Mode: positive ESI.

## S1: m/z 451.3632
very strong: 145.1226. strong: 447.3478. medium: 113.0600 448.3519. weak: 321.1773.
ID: Best ion formula, uncertain: C24H51O7+. Estimated probability 0.68. tR 3.8 min.
Structure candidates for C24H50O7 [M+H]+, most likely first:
  OCCCCOCCCCOCCCCOCCCCOCCCCOCCCCO: 0.13
  other: 0.87
Assigned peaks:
  113.0600 C6H9O2+
  145.1226 C8H17O2+

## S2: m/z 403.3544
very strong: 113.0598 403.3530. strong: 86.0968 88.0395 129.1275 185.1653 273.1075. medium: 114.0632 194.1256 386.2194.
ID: Fragments with one fitting formula: 88.0395 C3H6NO2+, 86.0968 C5H12N+. Candidate ion formulas, none certain: C22H47N2O4+, score 0.18. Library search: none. tR 3.9 min.

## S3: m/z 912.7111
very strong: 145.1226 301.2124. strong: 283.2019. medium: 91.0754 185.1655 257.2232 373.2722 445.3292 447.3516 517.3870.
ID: Fragments with one fitting formula: 145.1226 C8H17O2+, 91.0754 C4H11O2+. Formula: undetermined. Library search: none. tR 5.4 min.

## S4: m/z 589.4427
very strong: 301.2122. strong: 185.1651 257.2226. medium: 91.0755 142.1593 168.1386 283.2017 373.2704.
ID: Fragments with one fitting formula: 142.1593 C9H20N+, 91.0755 C4H11O2+. Candidate ion formulas, none certain: C31H61N2O8+, score 0.41. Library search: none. tR 5.5 min.

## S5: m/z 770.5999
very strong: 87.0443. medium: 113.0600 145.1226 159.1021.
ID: Fragments with one fitting formula: 159.1021 C8H15O3+, 113.0600 C6H9O2+, 87.0443 C4H7O2+. Formula: undetermined. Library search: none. tR 5.3 min.

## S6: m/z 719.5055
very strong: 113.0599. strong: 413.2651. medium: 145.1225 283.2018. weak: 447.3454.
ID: Candidate ion formulas, none certain: C37H71N2O11+, score 0.14. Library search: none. tR 5.3 min.

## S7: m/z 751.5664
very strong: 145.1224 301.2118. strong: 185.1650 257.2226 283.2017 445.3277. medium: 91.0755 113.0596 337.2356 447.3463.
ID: Fragments with one fitting formula: 91.0755 C4H11O2+. Formula: undetermined. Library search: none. tR 4.8 min.

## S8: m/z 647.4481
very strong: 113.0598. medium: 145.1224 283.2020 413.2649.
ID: Best ion formula, uncertain: C36H64NaO8+. Another ion of the same compound would help confirm this. Estimated probability 0.69. tR 5.0 min.
Assigned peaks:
  113.0598 C6H9O2+
  145.1224 C8H17O2+
  413.2649 C24H38NaO4+

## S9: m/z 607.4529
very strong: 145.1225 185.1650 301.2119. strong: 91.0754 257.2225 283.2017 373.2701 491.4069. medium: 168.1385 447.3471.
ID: Fragments with one fitting formula: 91.0754 C4H11O2+. Candidate ion formulas, none certain: C31H63N2O9+, score 0.12. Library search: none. tR 4.2 min.

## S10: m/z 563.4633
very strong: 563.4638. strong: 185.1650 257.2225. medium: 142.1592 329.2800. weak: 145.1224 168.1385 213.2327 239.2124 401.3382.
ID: Fragments with one fitting formula: 142.1592 C9H20N+. Candidate ion formulas, none certain: C30H63N2O7+, score 0.47. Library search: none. tR 3.6 min.

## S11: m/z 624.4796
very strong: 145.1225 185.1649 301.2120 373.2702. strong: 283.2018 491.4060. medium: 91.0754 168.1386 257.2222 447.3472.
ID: Fragments with one fitting formula: 91.0754 C4H11O2+. Formula: undetermined. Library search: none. tR 4.2 min.

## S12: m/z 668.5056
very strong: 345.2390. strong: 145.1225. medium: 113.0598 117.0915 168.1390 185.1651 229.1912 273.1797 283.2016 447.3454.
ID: Fragments with one fitting formula: 168.1390 C10H18NO+, 117.0915 C6H13O2+. Formula: undetermined. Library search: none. tR 4.4 min.

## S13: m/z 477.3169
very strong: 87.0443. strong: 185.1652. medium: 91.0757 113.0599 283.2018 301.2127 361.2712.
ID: Fragments with one fitting formula: 113.0599 C6H9O2+, 91.0757 C4H11O2+, 87.0443 C4H7O2+. Candidate ion formulas, none certain: C23H45N2O8+, score 0.37. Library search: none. tR 3.6 min.

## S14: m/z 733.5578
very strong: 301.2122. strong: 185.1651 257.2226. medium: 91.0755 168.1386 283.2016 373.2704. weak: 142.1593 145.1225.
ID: Fragments with one fitting formula: 91.0755 C4H11O2+. Candidate ion formulas, none certain: C39H77N2O10+, score 0.12. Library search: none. tR 6.2 min.

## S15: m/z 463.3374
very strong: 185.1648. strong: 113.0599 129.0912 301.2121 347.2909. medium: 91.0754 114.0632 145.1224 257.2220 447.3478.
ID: Fragments with one fitting formula: 91.0754 C4H11O2+. Candidate ion formulas, none certain: C23H47N2O7+, score 0.28. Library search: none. tR 3.6 min.

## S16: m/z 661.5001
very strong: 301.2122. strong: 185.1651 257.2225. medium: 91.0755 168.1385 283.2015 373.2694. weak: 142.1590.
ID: Fragments with one fitting formula: 91.0755 C4H11O2+. Candidate ion formulas, none certain: C35H69N2O9+, score 0.39. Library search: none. tR 5.9 min.

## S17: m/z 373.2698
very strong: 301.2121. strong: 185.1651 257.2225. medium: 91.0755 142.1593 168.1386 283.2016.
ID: Candidate ion formulas, none certain: C19H37N2O5+, score 0.64. If right, neutral C19H36N2O5, [M+H]+. Under C19H37N2O5+: main product ions: 301.2121 C15H29N2O4+, 283.2016 C15H27N2O3+, 257.2225 C14H29N2O2+, 185.1651 C10H21N2O+, 168.1386 C10H18NO+, 142.1593 C9H20N+, 91.0755 C4H11O2+. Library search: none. tR 4.2 min.

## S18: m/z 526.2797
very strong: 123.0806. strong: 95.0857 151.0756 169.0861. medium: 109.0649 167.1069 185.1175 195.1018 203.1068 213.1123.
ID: Best ion formula, uncertain: C30H40NO7+. Another ion of the same compound would help confirm this. Estimated probability 0.73. tR 5.8 min.
Assigned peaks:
  95.0857 C7H11+
  109.0649 C7H9O+
  123.0806 C8H11O+
  151.0756 C9H11O2+
  167.1069 C10H15O2+
  169.0861 C9H13O3+
  185.1175 C10H17O3+
  195.1018 C11H15O3+
  203.1068 C13H15O2+
  213.1123 C11H17O4+

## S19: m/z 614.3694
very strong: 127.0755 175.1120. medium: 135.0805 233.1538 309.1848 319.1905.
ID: Best ion formula, uncertain: C35H52NO8+. Class: Benzene and substituted derivatives. Estimated probability 0.60. tR 6.9 min.
Assigned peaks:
  127.0755 C7H11O2+
  135.0805 C9H11O+
  175.1120 C12H15O+
  233.1538 C15H21O2+
  309.1848 C21H25O2+
  319.1905 C19H27O4+

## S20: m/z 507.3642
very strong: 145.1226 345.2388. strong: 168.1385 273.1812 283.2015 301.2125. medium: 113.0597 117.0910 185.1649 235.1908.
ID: Fragments with one fitting formula: 145.1226 C8H17O2+. Candidate ion formulas, none certain: C25H51N2O8+, score 0.24. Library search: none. tR 3.7 min.

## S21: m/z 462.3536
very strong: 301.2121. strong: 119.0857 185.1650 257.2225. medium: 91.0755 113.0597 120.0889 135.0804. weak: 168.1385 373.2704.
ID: Fragments with one fitting formula: 119.0857 C9H11+, 91.0755 C4H11O2+. Candidate ion formulas, none certain: C23H48N3O6+, score 0.41. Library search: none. tR 4.6 min.

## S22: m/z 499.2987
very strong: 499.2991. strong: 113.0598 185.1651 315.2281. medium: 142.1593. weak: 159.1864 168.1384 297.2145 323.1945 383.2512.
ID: Fragments with one fitting formula: 159.1864 C9H23N2+, 142.1593 C9H20N+. Formula: undetermined. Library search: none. tR 3.6 min.

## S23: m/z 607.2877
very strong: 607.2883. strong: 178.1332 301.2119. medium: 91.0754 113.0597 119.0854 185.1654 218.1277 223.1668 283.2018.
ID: The ion is C33H44NaO9+. Another ion of the same compound would help confirm this. tR 5.9 min.

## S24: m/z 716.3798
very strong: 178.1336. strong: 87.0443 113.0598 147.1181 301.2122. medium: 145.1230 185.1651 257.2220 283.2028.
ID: Fragments with one fitting formula: 145.1230 C8H17O2+, 87.0443 C4H7O2+. Formula: undetermined. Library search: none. tR 7.0 min.

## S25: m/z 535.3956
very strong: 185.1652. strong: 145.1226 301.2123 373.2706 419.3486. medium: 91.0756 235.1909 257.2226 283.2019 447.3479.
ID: Fragments with one fitting formula: 145.1226 C8H17O2+, 91.0756 C4H11O2+. Candidate ion formulas, none certain: C27H55N2O8+, score 0.29. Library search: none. tR 3.9 min.

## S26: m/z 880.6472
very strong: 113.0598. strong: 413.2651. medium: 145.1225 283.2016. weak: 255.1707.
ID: Best ion formula, uncertain: C43H92NO16+. The selected precursor is its M+2 isotope peak. Estimated probability 0.61. tR 5.9 min.

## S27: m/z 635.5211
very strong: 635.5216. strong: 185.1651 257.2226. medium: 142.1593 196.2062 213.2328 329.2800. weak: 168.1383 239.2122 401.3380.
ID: Fragments with one fitting formula: 142.1593 C9H20N+. Formula: undetermined. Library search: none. tR 3.9 min.

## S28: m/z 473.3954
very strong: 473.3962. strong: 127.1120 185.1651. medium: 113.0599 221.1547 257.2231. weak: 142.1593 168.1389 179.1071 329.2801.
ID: Candidate ion formulas, none certain: C26H53N2O5+, score 0.60. Under C26H53N2O5+: peaks explained: 329.2801 C18H37N2O3+, 257.2231 C14H29N2O2+, 221.1547 C14H21O2+, 185.1651 C10H21N2O+, 179.1071 C11H15O2+, 168.1389 C10H18NO+, 142.1593 C9H20N+, 127.1120 C8H15O+, 113.0599 C6H9O2+. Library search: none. tR 4.0 min.

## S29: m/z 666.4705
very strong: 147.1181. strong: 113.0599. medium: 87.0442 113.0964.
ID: Candidate ion formulas, none certain: C34H69NO9P+, score 0.74. If right, neutral C34H68NO9P, [M+H]+. Under C34H69NO9P+: fragments: 113.0964 C7H13O+, 113.0599 C6H9O2+, 87.0442 C4H7O2+. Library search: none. tR 5.7 min.

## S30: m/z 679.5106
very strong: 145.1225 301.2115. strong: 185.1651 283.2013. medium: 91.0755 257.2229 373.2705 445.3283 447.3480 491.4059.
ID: Fragments with one fitting formula: 91.0755 C4H11O2+. Candidate ion formulas, none certain: C35H71N2O10+, score 0.34. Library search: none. tR 4.5 min.

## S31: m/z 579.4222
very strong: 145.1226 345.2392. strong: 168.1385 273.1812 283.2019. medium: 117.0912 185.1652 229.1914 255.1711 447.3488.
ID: Formula: undetermined. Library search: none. tR 4.1 min.

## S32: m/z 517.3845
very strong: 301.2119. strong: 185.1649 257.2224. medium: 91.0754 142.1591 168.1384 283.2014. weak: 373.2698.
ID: Fragments with one fitting formula: 142.1591 C9H20N+, 91.0754 C4H11O2+. Candidate ion formulas, none certain: C27H53N2O7+, score 0.50. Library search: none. tR 5.1 min.

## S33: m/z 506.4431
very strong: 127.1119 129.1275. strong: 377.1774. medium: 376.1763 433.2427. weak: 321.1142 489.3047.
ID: Candidate ion formulas, none certain: C28H60NO6+, score 0.22. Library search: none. tR 6.8 min.

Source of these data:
Sample origin: Homo sapiens
Mass spectrometer: Q Exactive
Preparation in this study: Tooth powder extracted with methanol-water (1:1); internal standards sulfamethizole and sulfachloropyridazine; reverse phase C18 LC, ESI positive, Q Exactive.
Clinical group: no disease reported
Material: tooth powder
Method: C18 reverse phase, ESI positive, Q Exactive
Extract: methanol-water (1:1)
Dataset: phase2 1000 teeth
MassIVE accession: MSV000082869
